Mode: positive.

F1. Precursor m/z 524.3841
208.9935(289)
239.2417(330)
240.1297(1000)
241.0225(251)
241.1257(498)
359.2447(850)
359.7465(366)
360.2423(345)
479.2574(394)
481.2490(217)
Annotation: Not annotated. Eluted at 397 s.

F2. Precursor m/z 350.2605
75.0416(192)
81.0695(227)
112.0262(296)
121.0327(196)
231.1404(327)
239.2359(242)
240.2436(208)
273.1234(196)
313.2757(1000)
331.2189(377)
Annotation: By mass alone: 81.0695 C6H9+. Eluted at 401 s.

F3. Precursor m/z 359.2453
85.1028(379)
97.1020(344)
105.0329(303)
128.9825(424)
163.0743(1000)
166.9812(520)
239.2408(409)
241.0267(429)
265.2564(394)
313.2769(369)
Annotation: Unknown. Eluted at 402 s.

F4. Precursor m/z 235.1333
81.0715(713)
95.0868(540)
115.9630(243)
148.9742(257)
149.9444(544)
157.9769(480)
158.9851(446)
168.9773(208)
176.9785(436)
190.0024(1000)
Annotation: No annotation. Eluted at 403 s.

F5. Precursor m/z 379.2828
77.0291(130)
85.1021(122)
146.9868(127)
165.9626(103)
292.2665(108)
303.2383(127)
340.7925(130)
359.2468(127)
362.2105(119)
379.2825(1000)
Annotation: The ion is C21H40NaO4+. This ion alone may not settle the call. Eluted at 407 s.

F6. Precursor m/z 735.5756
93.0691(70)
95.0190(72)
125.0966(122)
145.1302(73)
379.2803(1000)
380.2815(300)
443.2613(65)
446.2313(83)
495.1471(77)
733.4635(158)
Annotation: Best ion formula, uncertain: C42H80NaO8+. A better scan would help confirm this. Eluted at 407 s.

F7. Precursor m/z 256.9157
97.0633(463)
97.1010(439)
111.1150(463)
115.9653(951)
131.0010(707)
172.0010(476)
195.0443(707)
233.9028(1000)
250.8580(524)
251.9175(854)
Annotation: No annotation. Eluted at 428 s.

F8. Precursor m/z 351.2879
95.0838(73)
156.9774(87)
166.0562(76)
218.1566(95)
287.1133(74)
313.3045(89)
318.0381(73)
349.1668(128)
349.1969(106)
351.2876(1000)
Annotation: The ion is C20H40NaO3+. This ion alone may not settle the call. Eluted at 434 s.

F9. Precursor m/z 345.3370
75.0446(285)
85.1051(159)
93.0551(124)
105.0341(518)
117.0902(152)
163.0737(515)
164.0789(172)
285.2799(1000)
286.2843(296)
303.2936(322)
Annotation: Best ion formula, uncertain: C21H45O3+. Eluted at 472 s.

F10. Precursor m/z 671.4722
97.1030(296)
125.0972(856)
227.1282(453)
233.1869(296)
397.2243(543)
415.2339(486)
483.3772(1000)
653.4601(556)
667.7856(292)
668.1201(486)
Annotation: Best ion formula, uncertain: C37H67O10+. A better scan would help confirm this. Much of the strong signal is not assigned to this ion. Eluted at 476 s.

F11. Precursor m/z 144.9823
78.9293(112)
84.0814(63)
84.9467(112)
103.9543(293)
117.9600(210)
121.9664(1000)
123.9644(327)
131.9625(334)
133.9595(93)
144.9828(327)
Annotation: Reads as inorganic or metal-containing ion. Eluted at 493 s.

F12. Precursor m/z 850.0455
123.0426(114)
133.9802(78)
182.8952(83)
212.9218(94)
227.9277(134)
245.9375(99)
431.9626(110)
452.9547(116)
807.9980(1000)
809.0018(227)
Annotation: Losses from the precursor: C3H6 to 807.9980. Eluted at 504 s.

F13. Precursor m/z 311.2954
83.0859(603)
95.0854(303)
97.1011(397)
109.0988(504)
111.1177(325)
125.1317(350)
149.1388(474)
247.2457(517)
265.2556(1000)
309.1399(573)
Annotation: The ion is C20H39O2+. Much of the strong signal is not assigned to this ion. Eluted at 519 s.

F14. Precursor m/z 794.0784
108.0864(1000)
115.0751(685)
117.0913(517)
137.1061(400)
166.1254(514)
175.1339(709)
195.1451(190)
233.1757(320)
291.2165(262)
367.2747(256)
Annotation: By mass alone: 117.0913 C6H13O2+. Eluted at 519 s.

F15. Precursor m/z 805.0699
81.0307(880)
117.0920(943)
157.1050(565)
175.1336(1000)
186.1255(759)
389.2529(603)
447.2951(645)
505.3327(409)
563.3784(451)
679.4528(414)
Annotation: Unknown. Eluted at 520 s.

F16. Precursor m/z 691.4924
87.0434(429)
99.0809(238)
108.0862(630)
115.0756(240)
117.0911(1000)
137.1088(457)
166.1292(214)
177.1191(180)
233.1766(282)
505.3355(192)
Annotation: By mass alone: 117.0911 C6H13O2+, 115.0756 C6H11O2+, 99.0809 C6H11O+. Eluted at 543 s.

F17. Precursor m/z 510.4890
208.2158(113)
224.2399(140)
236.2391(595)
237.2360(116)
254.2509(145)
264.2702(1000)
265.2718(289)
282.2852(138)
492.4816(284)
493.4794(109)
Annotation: The ion is C32H64NO3+. A better scan would help confirm this. Eluted at 553 s.

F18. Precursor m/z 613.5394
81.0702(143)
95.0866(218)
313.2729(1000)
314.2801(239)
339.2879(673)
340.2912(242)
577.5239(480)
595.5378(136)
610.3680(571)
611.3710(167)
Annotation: By mass alone: 81.0702 C6H9+. Eluted at 587 s.

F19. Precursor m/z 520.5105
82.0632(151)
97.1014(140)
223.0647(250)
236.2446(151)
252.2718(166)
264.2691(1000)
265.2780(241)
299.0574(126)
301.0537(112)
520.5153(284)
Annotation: The ion is C34H66NO2+. Eluted at 592 s.

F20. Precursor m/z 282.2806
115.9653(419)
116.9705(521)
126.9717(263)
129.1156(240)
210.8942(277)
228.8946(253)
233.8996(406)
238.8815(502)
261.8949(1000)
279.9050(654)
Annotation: Best ion formula, uncertain: C18H36NO+. Possibly formed in the source. Much of the strong signal is not assigned to this ion. Eluted at 597 s.

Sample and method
Source: Homo sapiens
Mass spectrometer: maXis
Material: stool
Recent antibiotic use: Never
Extract: ethanol extraction
Clinical group: rotavirus vaccine responder
Dataset: CMI - UVA Fecal Metabolomics 10.11.2018
